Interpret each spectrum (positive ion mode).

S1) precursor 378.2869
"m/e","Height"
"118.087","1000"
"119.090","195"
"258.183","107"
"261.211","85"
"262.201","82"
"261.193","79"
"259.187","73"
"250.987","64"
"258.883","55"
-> By mass alone: 118.087 C5H12NO2+. Formula candidates: C19H40NO6+, score 0.11. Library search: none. Eluted at 154 s.

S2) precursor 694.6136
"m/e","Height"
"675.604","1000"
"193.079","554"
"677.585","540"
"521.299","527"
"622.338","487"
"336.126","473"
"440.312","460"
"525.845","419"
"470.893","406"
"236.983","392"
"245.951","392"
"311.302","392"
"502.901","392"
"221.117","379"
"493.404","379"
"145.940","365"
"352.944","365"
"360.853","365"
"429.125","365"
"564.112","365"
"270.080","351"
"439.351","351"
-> Losses from the precursor: NH3 to 677.585. No formula scored well. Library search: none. Eluted at 412 s.

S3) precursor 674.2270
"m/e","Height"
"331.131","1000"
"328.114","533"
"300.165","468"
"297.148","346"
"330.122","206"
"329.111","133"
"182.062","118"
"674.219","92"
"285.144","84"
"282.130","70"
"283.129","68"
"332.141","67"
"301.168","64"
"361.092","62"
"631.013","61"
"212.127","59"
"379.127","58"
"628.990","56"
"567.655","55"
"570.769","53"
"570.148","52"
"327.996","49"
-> Formula candidates: C29H40NO17+, score 0.29; C33H40NO12S+, score 0.13. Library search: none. Eluted at 209 s.

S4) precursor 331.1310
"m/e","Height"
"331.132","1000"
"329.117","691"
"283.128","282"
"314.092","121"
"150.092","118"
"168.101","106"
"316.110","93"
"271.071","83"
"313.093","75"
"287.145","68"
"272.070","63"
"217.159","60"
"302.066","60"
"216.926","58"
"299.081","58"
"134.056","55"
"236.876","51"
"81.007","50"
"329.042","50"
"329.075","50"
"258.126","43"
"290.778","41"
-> Losses from the precursor: CH4S to 283.128. Formula candidates: C17H20ClN4O+, score 0.10. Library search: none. Eluted at 446 s.

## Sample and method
Source: Homo sapiens
MS platform: maXis
Run details: run type: standard
Project: DrugMetabolism
Accession: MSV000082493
